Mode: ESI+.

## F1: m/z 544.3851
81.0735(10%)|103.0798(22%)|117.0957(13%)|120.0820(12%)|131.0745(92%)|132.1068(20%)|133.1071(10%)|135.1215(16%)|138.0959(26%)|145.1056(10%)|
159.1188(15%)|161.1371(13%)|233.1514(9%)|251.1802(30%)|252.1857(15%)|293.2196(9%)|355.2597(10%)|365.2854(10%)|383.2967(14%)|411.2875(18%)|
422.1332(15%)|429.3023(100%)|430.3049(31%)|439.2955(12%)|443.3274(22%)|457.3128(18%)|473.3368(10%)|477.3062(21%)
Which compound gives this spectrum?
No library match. No formula scored well. RT 5.0 min.

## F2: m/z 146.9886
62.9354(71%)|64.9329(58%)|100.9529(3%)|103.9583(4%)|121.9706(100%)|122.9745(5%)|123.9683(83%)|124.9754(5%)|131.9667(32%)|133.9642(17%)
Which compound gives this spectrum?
Likely inorganic or metal-containing ion. Confidence 0.80. RT 11.0 min.

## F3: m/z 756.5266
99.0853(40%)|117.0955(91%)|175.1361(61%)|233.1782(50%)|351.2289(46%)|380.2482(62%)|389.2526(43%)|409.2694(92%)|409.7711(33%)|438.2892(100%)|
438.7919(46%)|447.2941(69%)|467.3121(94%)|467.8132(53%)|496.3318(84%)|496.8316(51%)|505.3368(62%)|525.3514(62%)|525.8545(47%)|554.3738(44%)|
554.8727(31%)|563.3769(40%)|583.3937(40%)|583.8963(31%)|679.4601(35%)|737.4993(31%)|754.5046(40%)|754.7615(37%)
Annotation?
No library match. Formula candidates: C41H74NO11+ 0.13. RT 9.9 min.

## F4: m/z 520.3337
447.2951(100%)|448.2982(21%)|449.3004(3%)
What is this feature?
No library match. Formula candidates: C26H52NO5P2+ 0.10. RT 5.2 min.

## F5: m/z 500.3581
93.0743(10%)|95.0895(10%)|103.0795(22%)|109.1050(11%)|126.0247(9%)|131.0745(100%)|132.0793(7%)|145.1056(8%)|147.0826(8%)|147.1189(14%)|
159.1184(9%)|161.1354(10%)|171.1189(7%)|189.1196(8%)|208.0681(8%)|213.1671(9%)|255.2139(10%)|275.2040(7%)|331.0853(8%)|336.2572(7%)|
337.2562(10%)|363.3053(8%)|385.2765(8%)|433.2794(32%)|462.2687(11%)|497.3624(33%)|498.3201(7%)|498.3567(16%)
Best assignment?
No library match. No formula scored well. RT 4.9 min.

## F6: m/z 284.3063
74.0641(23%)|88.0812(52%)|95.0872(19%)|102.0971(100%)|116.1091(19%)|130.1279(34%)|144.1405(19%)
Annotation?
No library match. No formula scored well. RT 8.6 min.

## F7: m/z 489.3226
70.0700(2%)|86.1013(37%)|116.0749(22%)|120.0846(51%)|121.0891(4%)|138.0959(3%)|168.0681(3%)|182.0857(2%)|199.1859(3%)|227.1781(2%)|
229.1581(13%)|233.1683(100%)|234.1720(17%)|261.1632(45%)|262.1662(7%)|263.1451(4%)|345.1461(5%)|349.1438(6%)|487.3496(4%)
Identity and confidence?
Tentative composition C29H45O6+. The call may need more than this one scan. Much of the strong signal is not assigned to this ion. RT 4.1 min.

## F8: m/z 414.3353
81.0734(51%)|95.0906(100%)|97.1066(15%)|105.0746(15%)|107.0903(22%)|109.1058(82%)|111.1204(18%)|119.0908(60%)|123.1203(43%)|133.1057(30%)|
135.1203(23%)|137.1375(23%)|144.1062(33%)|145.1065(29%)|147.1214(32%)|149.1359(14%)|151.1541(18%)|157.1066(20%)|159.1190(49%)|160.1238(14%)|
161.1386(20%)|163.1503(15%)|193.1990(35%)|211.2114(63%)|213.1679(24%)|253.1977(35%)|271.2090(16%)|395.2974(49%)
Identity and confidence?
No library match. No formula scored well. RT 6.1 min.

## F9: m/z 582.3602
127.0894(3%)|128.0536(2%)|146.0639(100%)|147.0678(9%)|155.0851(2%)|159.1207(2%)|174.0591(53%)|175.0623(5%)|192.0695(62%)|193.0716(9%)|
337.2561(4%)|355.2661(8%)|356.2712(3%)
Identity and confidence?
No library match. Formula candidates: C30H52N3O6S+ 0.13. RT 5.9 min.

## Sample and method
Source: Mus musculus
MS platform: impact
Treatment: uninfected control
Method: LC-MS C18 positive ESI, maXis Impact
Latitude and longitude as deposited: 32.84 N, 117.26 W
Time: day 24 post-infection
Material: feces
Infection phase: post
Extract: 50% methanol
Health: healthy
Keywords: Chagas, fecal, Trypanosoma cruzi
Accession: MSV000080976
